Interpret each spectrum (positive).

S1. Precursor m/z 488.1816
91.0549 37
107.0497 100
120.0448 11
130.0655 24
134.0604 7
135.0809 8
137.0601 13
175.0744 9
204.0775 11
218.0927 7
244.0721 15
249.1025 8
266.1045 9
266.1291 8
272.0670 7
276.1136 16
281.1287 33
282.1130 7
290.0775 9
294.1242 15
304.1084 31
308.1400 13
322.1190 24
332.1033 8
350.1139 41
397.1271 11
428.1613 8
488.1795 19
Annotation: C27H26N3O6+; most likely C27H25N3O6 as [M+H]+. No structure assigned. Estimated probability 0.72. Observed at 154 s.
Peak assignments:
m/z 488.1795 C27H26N3O6+ (precursor)
m/z 428.1613 C25H22N3O4+ (C2H4O2 lost)
m/z 397.1271 C20H19N3O6+•
m/z 350.1139 C19H16N3O4+
m/z 332.1033 C19H14N3O3+
m/z 322.1190 C18H16N3O3+
m/z 308.1400 C18H18N3O2+
m/z 304.1084 C18H14N3O2+
m/z 294.1242 C17H16N3O2+
m/z 290.0775 C13H12N3O5+
m/z 282.1130 C17H16NO3+
m/z 281.1287 C17H17N2O2+
m/z 276.1136 C17H14N3O+
m/z 272.0670 C13H10N3O4+
m/z 266.1291 C16H16N3O+
m/z 266.1045 C13H16NO5+
m/z 249.1025 C16H13N2O+
m/z 244.0721 C12H10N3O3+
m/z 218.0927 C11H12N3O2+
m/z 204.0775 C10H10N3O2+
m/z 137.0601 C8H9O2+
m/z 135.0809 C9H11O+
m/z 134.0604 C8H8NO+
m/z 130.0655 C9H8N+
m/z 120.0448 C7H6NO+
m/z 107.0497 C7H7O+
m/z 91.0549 C7H7+

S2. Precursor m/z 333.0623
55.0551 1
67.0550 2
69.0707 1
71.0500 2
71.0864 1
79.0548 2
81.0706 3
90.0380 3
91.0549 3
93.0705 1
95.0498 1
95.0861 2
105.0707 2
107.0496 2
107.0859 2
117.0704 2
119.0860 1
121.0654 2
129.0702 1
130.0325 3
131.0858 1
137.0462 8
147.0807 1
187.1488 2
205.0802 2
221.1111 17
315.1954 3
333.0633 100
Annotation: Small ions: 131.0858 C10H11+, 129.0702 C10H9+, 121.0654 C8H9O+, 119.0860 C9H11+, 117.0704 C9H9+, 107.0859 C8H11+, 105.0707 C8H9+, 95.0861 C7H11+, 95.0498 C6H7O+, 93.0705 C7H9+, 91.0549 C7H7+, 81.0706 C6H9+, 79.0548 C6H7+, 71.0864 C5H11+, 71.0500 C4H7O+, 69.0707 C5H9+, 67.0550 C5H7+, 55.0551 C4H7+. Often a marker: 91.0549 (benzyl or tropylium); isomers are possible. Observed at 155 s.

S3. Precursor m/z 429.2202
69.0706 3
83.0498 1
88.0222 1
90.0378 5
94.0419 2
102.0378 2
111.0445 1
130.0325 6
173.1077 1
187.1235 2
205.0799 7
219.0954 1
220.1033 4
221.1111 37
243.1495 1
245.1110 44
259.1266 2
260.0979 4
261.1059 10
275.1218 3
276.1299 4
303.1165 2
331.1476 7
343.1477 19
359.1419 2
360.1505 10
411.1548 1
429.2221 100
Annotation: Small ions: 69.0706 C5H9+. Ranked ion formulas (unconfirmed): C24H33N2O3S+ (score 0.41, explains 88%). Observed at 155 s.

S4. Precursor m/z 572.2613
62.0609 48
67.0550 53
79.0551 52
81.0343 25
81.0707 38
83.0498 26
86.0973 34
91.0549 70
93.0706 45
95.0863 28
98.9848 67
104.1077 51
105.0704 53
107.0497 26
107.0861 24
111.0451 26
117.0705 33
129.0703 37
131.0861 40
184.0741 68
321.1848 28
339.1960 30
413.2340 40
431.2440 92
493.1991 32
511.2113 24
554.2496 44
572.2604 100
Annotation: Precursor loses C2H8NO4P to 431.2440. Ranked ion formulas (unconfirmed): C27H43NO10P+ (score 0.72, explains 95%); C32H39NNaO7+ (score 0.13, explains 95%). Top candidate: [M+H]+ of C27H42NO10P. Under C27H43NO10P+: assigned ions: 511.2113 C25H36O9P+, 493.1991 C25H34O8P+, 321.1848 C15H30O5P+, 184.0741 C5H15NO4P+, 131.0861 C10H11+, 129.0703 C10H9+, 117.0705 C9H9+, 111.0451 C6H7O2+, 107.0861 C8H11+, 107.0497 C7H7O+, 105.0704 C8H9+, 104.1077 C5H14NO+, 98.9848 H4O4P+, 95.0863 C7H11+, 93.0706 C7H9+, 91.0549 C7H7+, 86.0973 C5H12N+, 83.0498 C5H7O+, 81.0707 C6H9+, 81.0343 C5H5O+, 79.0551 C6H7+, 67.0550 C5H7+, 62.0609 C2H8NO+. Observed at 155 s.

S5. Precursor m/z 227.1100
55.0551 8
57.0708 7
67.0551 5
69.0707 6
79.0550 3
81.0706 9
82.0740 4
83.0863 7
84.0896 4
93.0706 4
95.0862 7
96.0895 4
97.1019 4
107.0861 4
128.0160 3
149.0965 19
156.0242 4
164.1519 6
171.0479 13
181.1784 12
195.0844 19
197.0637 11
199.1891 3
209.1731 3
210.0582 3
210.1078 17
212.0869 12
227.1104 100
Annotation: C12H19O2S+; most likely C12H18O2S as [M+H]+. No structure assigned. Estimated probability 0.75. Observed at 156 s.
Peak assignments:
m/z 227.1104 C12H19O2S+ (precursor)
m/z 212.0869 C11H16O2S+•
m/z 210.1078 C12H18OS+•
m/z 197.0637 C10H13O2S+ (C2H6 lost)
m/z 195.0844 C11H15OS+ (CH4O lost)
m/z 171.0479 C8H11O2S+ (C4H8 lost)
m/z 156.0242 C7H8O2S+•
m/z 149.0965 C10H13O+ (C2H6OS lost)
m/z 107.0861 C8H11+
m/z 97.1019 C7H13+
m/z 95.0862 C7H11+
m/z 93.0706 C7H9+
m/z 83.0863 C6H11+
m/z 81.0706 C6H9+
m/z 79.0550 C6H7+
m/z 69.0707 C5H9+
m/z 67.0551 C5H7+
m/z 57.0708 C4H9+
m/z 55.0551 C4H7+

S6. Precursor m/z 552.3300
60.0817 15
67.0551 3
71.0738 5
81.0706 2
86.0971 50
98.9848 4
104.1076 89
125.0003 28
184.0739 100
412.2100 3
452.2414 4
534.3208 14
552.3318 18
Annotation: Tentatively the lipid LPC 18:2;O2 (C26H50NO9P, [M+H]+). Estimated probability 0.90. Observed at 156 s.
Peak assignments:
m/z 552.3318 C26H51NO9P+ (precursor)
m/z 534.3208 C26H49NO8P+ (H2O lost)
m/z 452.2414 C20H39NO8P+
m/z 184.0739 C5H15NO4P+
m/z 125.0003 C2H6O4P+
m/z 104.1076 C5H14NO+
m/z 98.9848 H4O4P+
m/z 86.0971 C5H12N+
m/z 60.0817 C3H10N+

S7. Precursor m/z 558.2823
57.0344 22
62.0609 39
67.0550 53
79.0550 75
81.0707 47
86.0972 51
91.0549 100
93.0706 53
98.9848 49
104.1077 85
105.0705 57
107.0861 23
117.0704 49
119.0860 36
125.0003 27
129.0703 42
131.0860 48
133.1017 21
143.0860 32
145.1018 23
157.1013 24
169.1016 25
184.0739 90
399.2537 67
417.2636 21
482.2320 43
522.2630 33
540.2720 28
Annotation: Precursor loses 2 H2O to 522.2630. Ranked ion formulas (unconfirmed): C27H45NO9P+ (score 0.80, explains 96%). Top candidate: [M+H]+ of C27H44NO9P. Under C27H45NO9P+: fragment formulas: 522.2630 C27H41NO7P+, 482.2320 C24H37NO7P+, 184.0739 C5H15NO4P+, 169.1016 C13H13+, 157.1013 C12H13+, 145.1018 C11H13+, 143.0860 C11H11+, 133.1017 C10H13+, 131.0860 C10H11+, 129.0703 C10H9+, 125.0003 C2H6O4P+, 119.0860 C9H11+, 117.0704 C9H9+, 107.0861 C8H11+, 105.0705 C8H9+, 104.1077 C5H14NO+, 98.9848 H4O4P+, 93.0706 C7H9+, 91.0549 C7H7+, 86.0972 C5H12N+, 81.0707 C6H9+, 79.0550 C6H7+, 67.0550 C5H7+, 62.0609 C2H8NO+, 57.0344 C3H5O+. Observed at 158 s.

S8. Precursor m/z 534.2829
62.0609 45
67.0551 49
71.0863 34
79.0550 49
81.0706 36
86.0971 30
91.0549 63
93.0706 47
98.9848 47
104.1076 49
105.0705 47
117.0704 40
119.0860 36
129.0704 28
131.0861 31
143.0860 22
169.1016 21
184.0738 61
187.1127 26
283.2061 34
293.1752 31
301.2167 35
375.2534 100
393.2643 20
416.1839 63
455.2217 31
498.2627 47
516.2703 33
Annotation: Best ion formula, uncertain: C25H45NO9P+. Estimated probability 0.52. Observed at 158 s.
Peak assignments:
m/z 498.2627 C25H41NO7P+ (2 H2O lost)
m/z 455.2217 C23H36O7P+ (C2H9NO2 lost)
m/z 416.1839 C19H31NO7P+
m/z 393.2643 C23H37O5+
m/z 375.2534 C23H35O4+
m/z 301.2167 C20H29O2+
m/z 293.1752 C17H25O4+
m/z 187.1127 C13H15O+
m/z 184.0738 C5H15NO4P+
m/z 169.1016 C13H13+
m/z 143.0860 C11H11+
m/z 131.0861 C10H11+
m/z 129.0704 C10H9+
m/z 119.0860 C9H11+
m/z 117.0704 C9H9+
m/z 105.0705 C8H9+
m/z 104.1076 C5H14NO+
m/z 98.9848 H4O4P+
m/z 93.0706 C7H9+
m/z 91.0549 C7H7+
m/z 86.0971 C5H12N+
m/z 81.0706 C6H9+
m/z 79.0550 C6H7+
m/z 71.0863 C5H11+
m/z 67.0551 C5H7+
m/z 62.0609 C2H8NO+

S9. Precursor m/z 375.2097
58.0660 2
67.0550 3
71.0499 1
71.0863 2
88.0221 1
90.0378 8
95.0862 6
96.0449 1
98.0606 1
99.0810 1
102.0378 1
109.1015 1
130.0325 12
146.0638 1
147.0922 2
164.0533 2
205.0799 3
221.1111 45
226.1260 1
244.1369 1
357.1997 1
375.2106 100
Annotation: Ranked ion formulas (unconfirmed): C21H31N2O2S+ (score 0.83, explains 94%). Top candidate: [M+H]+ of C21H30N2O2S. Under C21H31N2O2S+: fragments: 221.1111 C12H17N2S+, 205.0799 C11H13N2S+, 147.0922 C9H11N2+, 130.0325 C5H8NOS+, 95.0862 C7H11+, 90.0378 C3H8NS+, 71.0863 C5H11+, 67.0550 C5H7+. Observed at 159 s.

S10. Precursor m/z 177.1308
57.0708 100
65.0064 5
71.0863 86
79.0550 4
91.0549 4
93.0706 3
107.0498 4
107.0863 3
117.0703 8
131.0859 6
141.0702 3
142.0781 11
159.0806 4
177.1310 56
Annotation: C9H21OS+; most likely C9H20OS as [M+H]+. No structure assigned. Estimated probability 0.90. Observed at 159 s.
Peak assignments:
m/z 177.1310 C9H21OS+ (precursor)
m/z 71.0863 C5H11+
m/z 65.0064 CH5OS+
m/z 57.0708 C4H9+

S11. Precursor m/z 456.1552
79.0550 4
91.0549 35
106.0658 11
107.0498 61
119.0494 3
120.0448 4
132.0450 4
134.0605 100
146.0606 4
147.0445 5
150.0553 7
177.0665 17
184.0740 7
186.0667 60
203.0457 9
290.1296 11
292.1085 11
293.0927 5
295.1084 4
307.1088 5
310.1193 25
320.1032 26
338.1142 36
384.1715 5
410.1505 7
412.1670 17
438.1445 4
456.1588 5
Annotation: Best ion formula, uncertain: C26H22N3O5+. Estimated probability 0.65. Observed at 160 s.
Peak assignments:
m/z 456.1588 C26H22N3O5+ (precursor)
m/z 412.1670 C25H22N3O3+ (CO2 lost)
m/z 410.1505 C25H20N3O3+ (CH2O2 lost)
m/z 384.1715 C24H22N3O2+ (C2O3 lost)
m/z 338.1142 C18H16N3O4+
m/z 320.1032 C18H14N3O3+
m/z 310.1193 C17H16N3O3+
m/z 307.1088 C18H15N2O3+
m/z 295.1084 C17H15N2O3+
m/z 293.0927 C17H13N2O3+
m/z 292.1085 C17H14N3O2+
m/z 290.1296 C18H16N3O+
m/z 203.0457 C10H7N2O3+
m/z 186.0667 C10H8N3O+
m/z 177.0665 C9H9N2O2+
m/z 150.0553 C8H8NO2+
m/z 147.0445 C9H7O2+
m/z 134.0605 C8H8NO+
m/z 120.0448 C7H6NO+
m/z 107.0498 C7H7O+
m/z 106.0658 C7H8N+
m/z 91.0549 C7H7+
m/z 79.0550 C6H7+
Structure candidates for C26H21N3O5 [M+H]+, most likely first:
coelenterazine dioxetanone, O=C1OOC1(Cc1ccc(O)cc1)Nc1ncc(-c2ccc(O)cc2)nc1Cc1ccccc1 0.29
none of these 0.71

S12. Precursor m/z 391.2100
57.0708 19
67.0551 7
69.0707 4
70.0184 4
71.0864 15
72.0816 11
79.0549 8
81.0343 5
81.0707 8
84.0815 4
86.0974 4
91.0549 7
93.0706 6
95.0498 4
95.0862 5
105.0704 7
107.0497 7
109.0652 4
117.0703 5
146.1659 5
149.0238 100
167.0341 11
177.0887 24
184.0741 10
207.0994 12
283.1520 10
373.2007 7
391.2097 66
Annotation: Best ion formula, uncertain: C20H32NaO6+. Estimated probability 0.69. Observed at 160 s.
Peak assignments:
m/z 391.2097 C20H32NaO6+ (precursor)
m/z 373.2007 C20H30NaO5+ (H2O lost)
m/z 283.1520 C13H24NaO5+
m/z 207.0994 C10H16NaO3+
m/z 184.0741 C9H12O4+•
m/z 177.0887 C9H14NaO2+
m/z 167.0341 C8H7O4+
m/z 149.0238 C8H5O3+
m/z 117.0703 C9H9+
m/z 109.0652 C7H9O+
m/z 107.0497 C7H7O+
m/z 105.0704 C8H9+
m/z 95.0862 C7H11+
m/z 95.0498 C6H7O+
m/z 93.0706 C7H9+
m/z 91.0549 C7H7+
m/z 81.0707 C6H9+
m/z 81.0343 C5H5O+
m/z 79.0549 C6H7+
m/z 71.0864 C5H11+
m/z 67.0551 C5H7+
m/z 57.0708 C4H9+

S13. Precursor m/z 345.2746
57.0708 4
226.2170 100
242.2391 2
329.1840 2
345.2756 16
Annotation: C18H37N2O4+; most likely C18H36N2O4 as [M+H]+. No structure assigned. Estimated probability 0.82. Observed at 161 s.
Peak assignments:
m/z 345.2756 C18H37N2O4+ (precursor)
m/z 226.2170 C14H28NO+
Structure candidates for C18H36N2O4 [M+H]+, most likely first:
CCCCCCCCCCCC(=O)NCCN(CCO)CC(=O)O 0.42
CCCCCCCCCCCC(=O)NCCN(CC(=O)O)C(C)O 0.03
none of these 0.55

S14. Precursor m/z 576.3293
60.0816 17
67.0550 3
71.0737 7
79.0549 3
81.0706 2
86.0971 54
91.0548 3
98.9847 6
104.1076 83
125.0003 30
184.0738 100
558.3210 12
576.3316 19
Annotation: C28H51NO9P+; most likely C28H50NO9P as [M+H]+. No structure assigned. Likely class: Glycerophospholipids. Estimated probability 0.97. Observed at 161 s.
Peak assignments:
m/z 576.3316 C28H51NO9P+ (precursor)
m/z 558.3210 C28H49NO8P+ (H2O lost)
m/z 184.0738 C5H15NO4P+
m/z 125.0003 C2H6O4P+
m/z 104.1076 C5H14NO+
m/z 98.9847 H4O4P+
m/z 86.0971 C5H12N+
m/z 60.0816 C3H10N+

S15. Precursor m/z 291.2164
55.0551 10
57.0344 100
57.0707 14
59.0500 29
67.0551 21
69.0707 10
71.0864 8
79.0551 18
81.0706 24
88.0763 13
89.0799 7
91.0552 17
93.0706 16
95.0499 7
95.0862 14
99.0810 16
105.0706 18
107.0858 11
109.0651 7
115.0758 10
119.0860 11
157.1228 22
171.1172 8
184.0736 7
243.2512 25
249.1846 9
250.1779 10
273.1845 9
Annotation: C15H31O5+; most likely C15H30O5 as [M+H]+. No structure assigned. Estimated probability 0.80. Observed at 161 s.
Peak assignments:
m/z 157.1228 C9H17O2+
m/z 119.0860 C9H11+
m/z 115.0758 C6H11O2+
m/z 109.0651 C7H9O+
m/z 107.0858 C8H11+
m/z 105.0706 C8H9+
m/z 99.0810 C6H11O+
m/z 95.0862 C7H11+
m/z 95.0499 C6H7O+
m/z 93.0706 C7H9+
m/z 91.0552 C7H7+
m/z 81.0706 C6H9+
m/z 79.0551 C6H7+
m/z 71.0864 C5H11+
m/z 69.0707 C5H9+
m/z 67.0551 C5H7+
m/z 59.0500 C3H7O+
m/z 57.0707 C4H9+
m/z 57.0344 C3H5O+
m/z 55.0551 C4H7+
Structure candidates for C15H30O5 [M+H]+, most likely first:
C=CCOCC(C)OCC(C)OCC(C)OCC(C)O 0.38
2-[2-[2-(2-prop-2-enoxypropoxy)propoxy]propoxy]propan-1-ol, C=CCOC(C)COC(C)COC(C)COC(C)CO 0.23
C=CCOCC(CC)(CO)COCC(CC)(CO)CO 0.03
none of these 0.36

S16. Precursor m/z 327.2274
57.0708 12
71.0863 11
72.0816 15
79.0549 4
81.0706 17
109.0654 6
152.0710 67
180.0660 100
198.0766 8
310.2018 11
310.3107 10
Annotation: C17H31N2O4+; most likely C17H27NO4 as [M+NH4]+. No structure assigned. Estimated probability 0.85. Observed at 161 s.
Peak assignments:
m/z 310.2018 C17H28NO4+ (NH3 lost)
m/z 198.0766 C9H12NO4+
m/z 152.0710 C8H10NO2+
m/z 109.0654 C7H9O+
m/z 81.0706 C6H9+
m/z 72.0816 C4H10N+
m/z 71.0863 C5H11+
m/z 57.0708 C4H9+

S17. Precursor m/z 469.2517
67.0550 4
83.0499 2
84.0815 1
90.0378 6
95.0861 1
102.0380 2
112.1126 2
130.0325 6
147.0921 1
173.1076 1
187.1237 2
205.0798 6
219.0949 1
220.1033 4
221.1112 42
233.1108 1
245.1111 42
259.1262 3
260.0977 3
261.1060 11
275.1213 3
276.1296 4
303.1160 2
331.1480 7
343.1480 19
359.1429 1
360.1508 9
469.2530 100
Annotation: Small ions: 67.0550 C5H7+. Ranked ion formulas (unconfirmed): C27H37N2O3S+ (score 0.50, explains 91%). Observed at 162 s.

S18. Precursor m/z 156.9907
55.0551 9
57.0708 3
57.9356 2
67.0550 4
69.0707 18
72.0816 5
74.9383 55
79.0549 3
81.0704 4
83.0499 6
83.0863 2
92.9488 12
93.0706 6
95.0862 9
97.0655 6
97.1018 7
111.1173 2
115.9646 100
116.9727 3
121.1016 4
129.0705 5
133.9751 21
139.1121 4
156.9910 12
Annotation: Likely inorganic or metal-containing ion. Estimated probability 0.80. Observed at 162 s.

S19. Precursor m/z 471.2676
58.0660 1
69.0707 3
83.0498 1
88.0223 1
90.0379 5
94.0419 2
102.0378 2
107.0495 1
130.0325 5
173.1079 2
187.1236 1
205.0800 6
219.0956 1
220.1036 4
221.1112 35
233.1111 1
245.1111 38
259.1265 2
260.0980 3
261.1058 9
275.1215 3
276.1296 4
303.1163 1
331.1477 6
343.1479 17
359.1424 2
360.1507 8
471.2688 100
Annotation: Small ions: 69.0707 C5H9+. Ranked ion formulas (unconfirmed): C27H39N2O3S+ (score 0.26, explains 88%). Observed at 164 s.

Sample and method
Organism or sample type: Mus musculus
Instrument: Q Exactive Plus
Health: influenza
Treatment: influenza A virus infection
Material: lung tissue
Extract: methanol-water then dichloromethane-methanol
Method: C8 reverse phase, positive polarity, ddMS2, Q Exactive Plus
Latitude and longitude as deposited: 35.19 N, 97.44 W
Project: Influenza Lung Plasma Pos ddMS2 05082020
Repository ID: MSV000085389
